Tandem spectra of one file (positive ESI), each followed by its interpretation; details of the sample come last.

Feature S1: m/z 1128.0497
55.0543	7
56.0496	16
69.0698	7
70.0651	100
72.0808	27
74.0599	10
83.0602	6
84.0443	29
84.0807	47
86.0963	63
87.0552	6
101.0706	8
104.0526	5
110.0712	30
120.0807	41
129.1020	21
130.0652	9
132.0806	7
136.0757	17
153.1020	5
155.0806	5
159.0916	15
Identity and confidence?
Small ions: 159.0916 C10H11N2+, 136.0757 C8H10NO+, 132.0806 C9H10N+, 130.0652 C9H8N+, 110.0712 C5H8N3+, 101.0706 C4H9N2O+, 87.0552 C3H7N2O+, 86.0963 C5H12N+, 84.0807 C5H10N+, 84.0443 C4H6NO+, 83.0602 C4H7N2+, 74.0599 C3H8NO+, 72.0808 C4H10N+, 70.0651 C4H8N+, 69.0698 C5H9+, 56.0496 C3H6N+, 55.0543 C4H7+. No confident formula. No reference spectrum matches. RT 5.1 min.

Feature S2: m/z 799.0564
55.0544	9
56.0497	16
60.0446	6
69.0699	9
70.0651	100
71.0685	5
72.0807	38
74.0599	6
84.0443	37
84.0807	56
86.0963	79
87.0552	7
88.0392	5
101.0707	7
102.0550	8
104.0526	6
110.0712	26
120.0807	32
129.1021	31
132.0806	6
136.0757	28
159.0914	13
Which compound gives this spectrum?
Small ions: 159.0914 C10H11N2+, 136.0757 C8H10NO+, 132.0806 C9H10N+, 110.0712 C5H8N3+, 102.0550 C4H8NO2+, 101.0707 C4H9N2O+, 88.0392 C3H6NO2+, 87.0552 C3H7N2O+, 86.0963 C5H12N+, 84.0807 C5H10N+, 84.0443 C4H6NO+, 74.0599 C3H8NO+, 72.0807 C4H10N+, 70.0651 C4H8N+, 69.0699 C5H9+, 60.0446 C2H6NO+, 56.0497 C3H6N+, 55.0544 C4H7+. No confident formula. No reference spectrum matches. RT 5.1 min.

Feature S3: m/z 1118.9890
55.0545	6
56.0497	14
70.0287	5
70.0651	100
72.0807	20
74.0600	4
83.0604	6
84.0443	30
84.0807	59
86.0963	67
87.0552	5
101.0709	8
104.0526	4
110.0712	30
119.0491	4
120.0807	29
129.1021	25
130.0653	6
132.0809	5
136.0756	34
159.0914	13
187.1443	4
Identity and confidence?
Small ions: 159.0914 C10H11N2+, 136.0756 C8H10NO+, 132.0809 C9H10N+, 130.0653 C9H8N+, 110.0712 C5H8N3+, 101.0709 C4H9N2O+, 87.0552 C3H7N2O+, 86.0963 C5H12N+, 84.0807 C5H10N+, 84.0443 C4H6NO+, 83.0604 C4H7N2+, 72.0807 C4H10N+, 70.0651 C4H8N+, 56.0497 C3H6N+, 55.0545 C4H7+. No confident formula. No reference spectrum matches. RT 5.1 min.

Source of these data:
Organism or sample type: Mus musculus
MS platform: Q Exactive
Study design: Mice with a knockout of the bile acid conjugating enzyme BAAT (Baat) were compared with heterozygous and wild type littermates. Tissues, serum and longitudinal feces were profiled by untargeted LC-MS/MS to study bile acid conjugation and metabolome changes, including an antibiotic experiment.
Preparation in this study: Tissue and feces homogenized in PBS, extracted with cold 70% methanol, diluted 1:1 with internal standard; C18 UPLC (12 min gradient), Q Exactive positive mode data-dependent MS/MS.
Run details: extract: 70% methanol; material: liver; genotype: Baat knockout
Project: BAAT knockout mouse metabolome
Tags: Mouse, bile acid, BAAT
